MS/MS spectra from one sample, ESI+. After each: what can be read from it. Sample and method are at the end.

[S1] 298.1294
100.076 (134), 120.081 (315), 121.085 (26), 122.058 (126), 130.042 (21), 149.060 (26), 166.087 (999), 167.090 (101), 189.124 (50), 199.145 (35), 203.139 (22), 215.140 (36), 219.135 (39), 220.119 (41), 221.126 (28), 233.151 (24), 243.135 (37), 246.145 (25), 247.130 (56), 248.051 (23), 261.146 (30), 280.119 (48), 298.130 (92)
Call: Ion formula probably C14H20NO6+. Eluted at 0.5 min.
Fragment ions: m/z 100.076 C5H10NO+ (C9H10O5 lost); m/z 120.081 C8H10N+ (C6H10O6 lost); m/z 166.087 C9H12NO2+ (C5H8O4 lost); m/z 280.119 C14H18NO5+ (H2O lost); m/z 298.130 C14H20NO6+ (precursor)
Structure candidates for C14H19NO6 [M+H]+, most likely first: 16% O=C(O)C(Cc1ccccc1)NC1OC(CO)C(O)C1O; 84% none of these

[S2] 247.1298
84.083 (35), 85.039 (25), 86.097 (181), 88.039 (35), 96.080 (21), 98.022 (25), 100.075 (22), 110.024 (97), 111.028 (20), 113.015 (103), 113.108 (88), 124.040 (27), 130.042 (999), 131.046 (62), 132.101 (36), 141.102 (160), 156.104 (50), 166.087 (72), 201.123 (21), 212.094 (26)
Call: [M+H]+ of C10H18N2O5; a weak lead is aspartylleucine, CC(C)CC(NC(=O)C(N)CC(=O)O)C(=O)O or something close to it. Class: Carboxylic acids and derivatives. A better scan would help confirm this. Eluted at 0.5 min.
Fragment ions: m/z 86.097 C5H12N+ (C5H7NO5 lost); m/z 110.024 C5H4NO2+ (C5H15NO3 lost); m/z 113.108 C6H13N2+ (C4H6O5 lost); m/z 141.102 C7H13N2O+ (C3H6O4 lost); m/z 156.104 C8H14NO2+ (C2H5NO3 lost); m/z 166.087 C9H12NO2+ (CH7NO3 lost)
Structure candidates for C10H18N2O5 [M+H]+, most likely first: 52% aspartylleucine, CC(C)CC(NC(=O)C(N)CC(=O)O)C(=O)O; 9% Asp-Ile, CCC(C)C(NC(=O)C(N)CC(=O)O)C(=O)O; 39% none of these

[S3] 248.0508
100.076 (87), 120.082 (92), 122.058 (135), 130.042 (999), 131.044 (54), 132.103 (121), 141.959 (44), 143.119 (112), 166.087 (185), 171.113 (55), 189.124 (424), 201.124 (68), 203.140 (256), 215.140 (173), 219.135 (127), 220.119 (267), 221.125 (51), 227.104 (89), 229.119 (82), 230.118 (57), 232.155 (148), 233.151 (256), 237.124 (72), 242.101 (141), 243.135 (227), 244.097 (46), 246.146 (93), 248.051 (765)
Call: Tentatively Emtricitabine, Nc1nc(=O)n(C2CSC(CO)O2)cc1F (C8H10FN3O3S, [M+H]+). Some main peaks are unassigned, so the spectrum may be mixed. Eluted at 0.6 min.

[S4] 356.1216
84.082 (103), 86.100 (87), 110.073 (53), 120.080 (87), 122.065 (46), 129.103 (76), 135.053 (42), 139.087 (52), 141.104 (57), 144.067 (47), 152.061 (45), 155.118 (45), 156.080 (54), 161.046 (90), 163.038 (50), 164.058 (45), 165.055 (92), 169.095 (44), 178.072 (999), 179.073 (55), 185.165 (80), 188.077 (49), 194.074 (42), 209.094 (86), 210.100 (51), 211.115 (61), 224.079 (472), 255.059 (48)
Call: Tentatively CC(Nc1nc(O)c2ncn(C3OC(CO)C(O)C3O)c2n1)C(=O)O (C13H17N5O7, [M+H]+). Eluted at 0.7 min.
Fragment ions: m/z 84.082 C5H10N+; m/z 110.073 C5H8N3+; m/z 120.080 C8H10N+; m/z 129.103 C6H13N2O+; m/z 139.087 C7H11N2O+; m/z 141.104 C7H13N2O+; m/z 144.067 C6H10NO3+; m/z 155.118 C8H15N2O+; m/z 156.080 C11H10N+; m/z 165.055 C9H9O3+ (C4H9N5O4 lost); m/z 188.077 C5H10N5O3+ (C8H8O4 lost); m/z 194.074 C12H8N3+ (CH10N2O7 lost); m/z 209.094 C10H13N2O3+ (C3H5N3O4 lost); m/z 224.079 C8H10N5O3+ (C5H8O4 lost)
Structure candidates for C13H17N5O7 [M+H]+, most likely first: 54% CC(Nc1nc(O)c2ncn(C3OC(CO)C(O)C3O)c2n1)C(=O)O; 46% none of these

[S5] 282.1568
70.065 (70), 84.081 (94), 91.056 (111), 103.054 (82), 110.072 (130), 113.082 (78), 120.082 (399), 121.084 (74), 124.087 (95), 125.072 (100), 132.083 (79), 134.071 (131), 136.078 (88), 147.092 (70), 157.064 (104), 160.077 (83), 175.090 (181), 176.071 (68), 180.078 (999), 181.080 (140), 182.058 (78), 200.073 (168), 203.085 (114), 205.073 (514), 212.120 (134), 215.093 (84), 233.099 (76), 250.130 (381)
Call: Mass differences fit CH4O to 250.130. Small ions: 120.082 C8H10N+, 84.081 C5H10N+, 70.065 C4H8N+. No confident formula. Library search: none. Eluted at 0.8 min.

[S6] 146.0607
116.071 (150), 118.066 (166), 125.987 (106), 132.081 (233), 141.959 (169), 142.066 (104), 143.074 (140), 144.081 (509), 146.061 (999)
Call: Ion formula C9H8NO+; adduct and structure open. Some main peaks are unassigned, so the spectrum may be mixed. Eluted at 0.8 min.

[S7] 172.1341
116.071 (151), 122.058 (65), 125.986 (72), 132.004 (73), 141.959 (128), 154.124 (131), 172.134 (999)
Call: Ion C9H18NO2+, likely [M+H]+ of C9H17NO2; structure open. Eluted at 1.0 min.

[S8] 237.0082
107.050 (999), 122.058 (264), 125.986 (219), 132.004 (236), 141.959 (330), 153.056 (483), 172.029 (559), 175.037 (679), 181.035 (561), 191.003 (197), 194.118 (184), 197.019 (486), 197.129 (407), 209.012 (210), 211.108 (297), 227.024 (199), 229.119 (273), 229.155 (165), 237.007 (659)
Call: Mass differences fit CO to 209.012, CH2O2 to 191.003. No confident formula. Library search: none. Eluted at 1.3 min.

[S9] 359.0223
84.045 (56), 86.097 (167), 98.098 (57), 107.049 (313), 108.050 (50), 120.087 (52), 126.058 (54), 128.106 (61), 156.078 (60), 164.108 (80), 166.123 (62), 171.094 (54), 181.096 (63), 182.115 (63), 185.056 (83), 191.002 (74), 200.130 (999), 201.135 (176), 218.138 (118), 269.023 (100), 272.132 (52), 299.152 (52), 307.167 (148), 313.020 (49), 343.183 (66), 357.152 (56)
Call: Small ions: 98.098 C6H12N+, 86.097 C5H12N+. No confident formula. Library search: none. Eluted at 1.3 min.

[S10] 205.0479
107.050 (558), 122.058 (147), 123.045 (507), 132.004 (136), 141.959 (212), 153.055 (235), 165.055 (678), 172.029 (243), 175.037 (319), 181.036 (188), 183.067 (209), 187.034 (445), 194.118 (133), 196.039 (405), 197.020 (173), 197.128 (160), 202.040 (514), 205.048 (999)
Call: Ion C9H10NaO4+, likely [M+Na]+ of C9H10O4; structure open. Eluted at 1.4 min.

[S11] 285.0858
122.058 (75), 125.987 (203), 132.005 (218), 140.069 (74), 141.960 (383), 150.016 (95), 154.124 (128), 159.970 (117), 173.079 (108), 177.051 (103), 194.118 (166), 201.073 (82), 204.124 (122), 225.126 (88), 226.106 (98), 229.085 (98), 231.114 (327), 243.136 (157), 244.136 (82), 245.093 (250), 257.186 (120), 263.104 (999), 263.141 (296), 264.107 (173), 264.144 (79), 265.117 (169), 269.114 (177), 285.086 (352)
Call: Ion formula C13H14N2NaO4+; adduct and structure open. This ion alone may not settle the call. Some main peaks are unassigned, so the spectrum may be mixed. Eluted at 1.7 min.

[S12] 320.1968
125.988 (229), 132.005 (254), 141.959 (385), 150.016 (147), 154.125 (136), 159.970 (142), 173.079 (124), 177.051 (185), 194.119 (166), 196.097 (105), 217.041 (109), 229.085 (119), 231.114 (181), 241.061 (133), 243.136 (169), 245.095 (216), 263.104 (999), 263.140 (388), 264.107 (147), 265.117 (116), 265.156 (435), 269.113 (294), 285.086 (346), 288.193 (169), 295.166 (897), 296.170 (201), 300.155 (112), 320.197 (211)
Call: Small ions: 154.125 C9H16NO+. No confident formula. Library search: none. Eluted at 1.8 min.

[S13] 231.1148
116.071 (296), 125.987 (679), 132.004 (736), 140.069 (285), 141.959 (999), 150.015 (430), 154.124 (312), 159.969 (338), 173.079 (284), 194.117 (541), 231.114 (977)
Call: Ion formula probably C13H15N2O2+. A better scan would help confirm this. Some main peaks are unassigned, so the spectrum may be mixed. Eluted at 2.3 min.

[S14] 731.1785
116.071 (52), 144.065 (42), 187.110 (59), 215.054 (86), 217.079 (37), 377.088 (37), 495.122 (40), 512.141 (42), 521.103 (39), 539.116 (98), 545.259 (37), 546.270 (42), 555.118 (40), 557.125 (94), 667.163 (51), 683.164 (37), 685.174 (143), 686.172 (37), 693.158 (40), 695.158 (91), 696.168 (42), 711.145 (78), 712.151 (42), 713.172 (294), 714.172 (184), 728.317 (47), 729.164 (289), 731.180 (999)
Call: Mass differences fit H2O to 713.172, 2 H2O to 695.158, CH2O2 to 685.174, CH2O2 + H2O to 667.163. Small ions: 116.071 C5H10NO2+. Formula candidates: C35H41BrClN2O8+ 0.13; C34H41BrN2O9P+ 0.08. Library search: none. Eluted at 2.4 min.

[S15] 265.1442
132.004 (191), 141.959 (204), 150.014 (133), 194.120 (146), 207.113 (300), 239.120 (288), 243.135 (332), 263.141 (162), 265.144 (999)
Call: Ion formula C15H21O4+; adduct and structure open. A better scan would help confirm this. Some main peaks are unassigned, so the spectrum may be mixed. Eluted at 2.7 min.

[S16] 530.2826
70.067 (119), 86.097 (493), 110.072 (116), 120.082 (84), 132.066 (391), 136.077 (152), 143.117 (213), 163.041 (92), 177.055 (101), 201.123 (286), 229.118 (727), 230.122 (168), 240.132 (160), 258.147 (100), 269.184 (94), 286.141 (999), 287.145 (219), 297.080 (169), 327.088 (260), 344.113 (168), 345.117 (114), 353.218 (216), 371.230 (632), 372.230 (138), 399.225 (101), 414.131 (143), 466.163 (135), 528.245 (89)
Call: Ion formula probably C23H40N5O9+. Eluted at 2.8 min.
Fragment ions: m/z 70.067 C4H8N+; m/z 86.097 C5H12N+; m/z 110.072 C5H8N3+; m/z 120.082 C8H10N+; m/z 132.066 C5H10NO3+; m/z 136.077 C8H10NO+; m/z 163.041 C9H7O3+; m/z 177.055 C10H9O3+; m/z 201.123 C9H17N2O3+; m/z 229.118 C10H17N2O4+; m/z 240.132 C6H18N5O5+; m/z 286.141 C12H20N3O5+; m/z 344.113 C13H18N3O8+ (C10H22N2O lost); m/z 345.117 C15H21O9+ (C8H19N5 lost); m/z 399.225 C18H31N4O6+ (C5H9NO3 lost)
Structure candidates for C23H39N5O9 [M+H]+, most likely first: 13% CCC(C)C(N)C(=O)NC(CC(=O)O)C(=O)NC(CC(C)C)C(=O)NCC(=O)N1CC(O)CC1C(=O)O (in silico); 87% none of these

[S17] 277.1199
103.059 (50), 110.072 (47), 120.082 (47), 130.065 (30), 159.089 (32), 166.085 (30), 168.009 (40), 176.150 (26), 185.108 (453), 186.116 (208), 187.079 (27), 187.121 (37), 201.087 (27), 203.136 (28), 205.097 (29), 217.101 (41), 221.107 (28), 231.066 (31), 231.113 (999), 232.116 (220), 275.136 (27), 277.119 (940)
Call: Ion C14H17N2O4+, likely [M+H]+ of C14H16N2O4; structure open. Eluted at 2.9 min.
Fragment ions: m/z 120.082 C8H10N+ (C6H7NO4 lost); m/z 185.108 C12H13N2+ (C2H4O4 lost); m/z 231.113 C13H15N2O2+ (CH2O2 lost); m/z 277.119 C14H17N2O4+ (precursor)

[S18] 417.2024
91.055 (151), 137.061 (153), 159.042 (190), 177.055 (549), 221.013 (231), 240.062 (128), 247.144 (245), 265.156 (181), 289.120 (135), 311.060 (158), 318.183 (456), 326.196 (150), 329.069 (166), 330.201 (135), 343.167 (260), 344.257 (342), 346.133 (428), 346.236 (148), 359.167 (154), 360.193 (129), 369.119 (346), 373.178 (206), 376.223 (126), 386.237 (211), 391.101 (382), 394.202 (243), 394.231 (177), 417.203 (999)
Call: Ion formula C22H29N2O6+; adduct and structure open. A better scan would help confirm this. Eluted at 3.0 min.

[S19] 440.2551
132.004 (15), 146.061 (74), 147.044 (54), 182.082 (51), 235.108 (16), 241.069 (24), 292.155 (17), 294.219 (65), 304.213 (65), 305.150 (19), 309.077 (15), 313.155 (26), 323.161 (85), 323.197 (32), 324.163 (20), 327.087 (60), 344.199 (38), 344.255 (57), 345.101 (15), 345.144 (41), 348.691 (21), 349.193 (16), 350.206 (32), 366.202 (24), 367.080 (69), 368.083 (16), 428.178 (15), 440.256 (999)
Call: Ion C25H34N3O4+, likely [M+H]+ of C25H33N3O4; structure open. Class: Cinnamic acids and derivatives. A better scan would help confirm this. Eluted at 3.1 min.
Fragment ions: m/z 146.061 C9H8NO+; m/z 147.044 C9H7O2+; m/z 182.082 C9H12NO3+; m/z 235.108 C12H15N2O3+; m/z 292.155 C16H22NO4+ (C9H12N2 lost); m/z 294.219 C16H28N3O2+ (C9H6O2 lost); m/z 305.150 C16H21N2O4+ (C9H13N lost); m/z 313.155 C18H21N2O3+ (C7H13NO lost); m/z 323.197 C17H27N2O4+ (C8H7N lost); m/z 349.193 C22H25N2O2+ (C3H9NO2 lost); m/z 350.206 C18H28N3O4+ (C7H6 lost); m/z 440.256 C25H34N3O4+ (precursor)
Structure candidates for C25H33N3O4 [M+H]+, most likely first: 12% NCCCCN(CCCNC(=O)CCc1ccc(O)cc1)C(=O)C=Cc1ccc(O)cc1 (in silico); 8% O=C(C=Cc1ccc(O)cc1)NCCCCNCCCNC(=O)CCc1ccc(O)cc1 (in silico); 80% none of these

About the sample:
Species: Homo sapiens
Instrument: maXis
Preparation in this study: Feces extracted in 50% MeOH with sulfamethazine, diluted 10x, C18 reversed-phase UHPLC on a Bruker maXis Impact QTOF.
Sample metadata: clinical group: HIV infection with opioid and methamphetamine addiction; extract: 50% methanol; material: feces; treatment: no buffer; method: C18 RP-UHPLC, Bruker maXis Impact
Title: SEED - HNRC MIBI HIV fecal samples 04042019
